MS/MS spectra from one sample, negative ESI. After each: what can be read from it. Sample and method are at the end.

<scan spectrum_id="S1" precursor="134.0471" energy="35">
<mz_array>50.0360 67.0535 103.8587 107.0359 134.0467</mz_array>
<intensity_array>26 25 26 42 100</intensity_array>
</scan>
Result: Tentative composition C5H4N5-. A better scan would help confirm this. It comes off at 470 s.

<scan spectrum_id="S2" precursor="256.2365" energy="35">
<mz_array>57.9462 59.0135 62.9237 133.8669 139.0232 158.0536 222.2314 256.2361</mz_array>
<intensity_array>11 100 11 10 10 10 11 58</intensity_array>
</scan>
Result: Likely formula C16H32O2 ([M-H]-, ion C16H31O2-). The selected precursor is its M+1 isotope peak. It comes off at 470 s.

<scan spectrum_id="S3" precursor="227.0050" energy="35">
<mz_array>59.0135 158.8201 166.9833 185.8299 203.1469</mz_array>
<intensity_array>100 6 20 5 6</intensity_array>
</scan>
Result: Ranked ion formulas (unconfirmed): C6H11O5S2- (score 0.25, explains 67%). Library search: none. The spectrum may be mixed. It comes off at 470 s.

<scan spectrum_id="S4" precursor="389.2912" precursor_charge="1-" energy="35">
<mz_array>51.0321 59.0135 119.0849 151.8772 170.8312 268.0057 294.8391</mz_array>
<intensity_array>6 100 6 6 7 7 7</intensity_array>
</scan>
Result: Tentative composition C21H41O6-. It comes off at 470 s.
Peaks: 59.0135 C2H3O2-

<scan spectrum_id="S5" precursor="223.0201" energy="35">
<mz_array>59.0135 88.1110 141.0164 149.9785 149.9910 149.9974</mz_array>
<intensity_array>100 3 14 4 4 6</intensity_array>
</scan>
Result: Likely salt cluster ion: C6H9O6Na2-. It comes off at 471 s.

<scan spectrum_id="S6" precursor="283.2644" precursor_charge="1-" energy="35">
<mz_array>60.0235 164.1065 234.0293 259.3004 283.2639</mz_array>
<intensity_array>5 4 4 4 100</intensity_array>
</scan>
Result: Tentative composition C18H35O2-. It comes off at 471 s.

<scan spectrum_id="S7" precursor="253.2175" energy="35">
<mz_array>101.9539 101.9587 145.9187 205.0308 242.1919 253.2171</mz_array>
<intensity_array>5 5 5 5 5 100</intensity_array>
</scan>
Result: Tentative composition C16H29O2-. It comes off at 471 s.

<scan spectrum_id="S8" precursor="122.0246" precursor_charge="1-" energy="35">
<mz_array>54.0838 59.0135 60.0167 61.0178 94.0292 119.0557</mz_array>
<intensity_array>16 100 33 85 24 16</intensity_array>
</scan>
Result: Likely formula C6H5NO2 ([M-H]-, ion C6H4NO2-). It comes off at 472 s.

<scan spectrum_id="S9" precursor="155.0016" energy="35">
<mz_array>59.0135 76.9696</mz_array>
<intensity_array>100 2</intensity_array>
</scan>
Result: Tentative composition C3H7O5S-. This spectrum alone may not be enough to confirm it. It comes off at 472 s.
Candidates for C3H8O5S [M-H]-, with the chance of each: LLQ, O=S(=O)(O)CC(O)CO 0.45; 2,2-dihydroxypropane-1-sulfonic acid, CC(O)(O)CS(=O)(=O)O 0.03; not listed 0.52
Peaks: 59.0135 C2H3O2-

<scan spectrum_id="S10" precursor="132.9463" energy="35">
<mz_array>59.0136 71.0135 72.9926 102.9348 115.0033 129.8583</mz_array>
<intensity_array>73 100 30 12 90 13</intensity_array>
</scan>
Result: Formula: undetermined. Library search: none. The spectrum may be mixed. It comes off at 472 s.

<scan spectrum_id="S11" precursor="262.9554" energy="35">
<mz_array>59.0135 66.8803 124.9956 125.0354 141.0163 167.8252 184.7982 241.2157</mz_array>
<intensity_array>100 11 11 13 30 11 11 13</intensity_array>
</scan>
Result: Likely salt cluster ion: C4H4O6ClF3Na-. A better scan would help confirm this. It comes off at 472 s.

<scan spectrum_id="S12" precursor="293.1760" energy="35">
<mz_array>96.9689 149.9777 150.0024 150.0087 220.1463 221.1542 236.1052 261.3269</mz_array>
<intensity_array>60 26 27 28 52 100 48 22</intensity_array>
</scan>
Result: The ion is C17H25O4-. A better scan would help confirm this. It comes off at 472 s.
Peaks: 220.1463 C14H20O2-•; 221.1542 C14H21O2-; 236.1052 C13H16O4-•

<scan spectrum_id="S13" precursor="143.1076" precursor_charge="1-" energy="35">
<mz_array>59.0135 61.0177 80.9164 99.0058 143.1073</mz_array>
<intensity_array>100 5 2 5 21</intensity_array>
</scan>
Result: Likely formula C8H16O2 ([M-H]-, ion C8H15O2-). It comes off at 473 s.
Candidates for C8H16O2 [M-H]-, with the chance of each: octanoate, CCCCCCCC(=O)O 0.27; Hexyl acetate, CCCCCCOC(C)=O 0.06; not listed 0.67
Peaks: 59.0135 C2H3O2-; 143.1073 precursor

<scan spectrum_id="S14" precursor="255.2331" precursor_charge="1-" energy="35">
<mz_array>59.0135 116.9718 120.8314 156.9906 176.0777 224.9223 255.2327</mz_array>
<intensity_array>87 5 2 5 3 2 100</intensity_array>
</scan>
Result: Likely formula C16H32O2 ([M-H]-, ion C16H31O2-). It comes off at 473 s.
Candidates for C16H32O2 [M-H]-, with the chance of each: Palmitic acid, CCCCCCCCCCCCCCCC(=O)O 0.35; Tetradecyl acetate, CCCCCCCCCCCCCCOC(C)=O 0.11; not listed 0.54
Peaks: 59.0135 C2H3O2-; 255.2327 precursor

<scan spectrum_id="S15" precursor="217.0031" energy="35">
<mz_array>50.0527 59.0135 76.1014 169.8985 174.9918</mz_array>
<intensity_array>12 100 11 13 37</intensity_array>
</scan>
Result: Neutral losses: C2H2O to 174.9918. Formula: undetermined. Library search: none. It comes off at 474 s.

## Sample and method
Organism: Vibrio cholerae
MS platform: Thermo Fusion Orbitrap
Method: hilic neg
Material: bacterial cells
Strain: N16961 background
Sample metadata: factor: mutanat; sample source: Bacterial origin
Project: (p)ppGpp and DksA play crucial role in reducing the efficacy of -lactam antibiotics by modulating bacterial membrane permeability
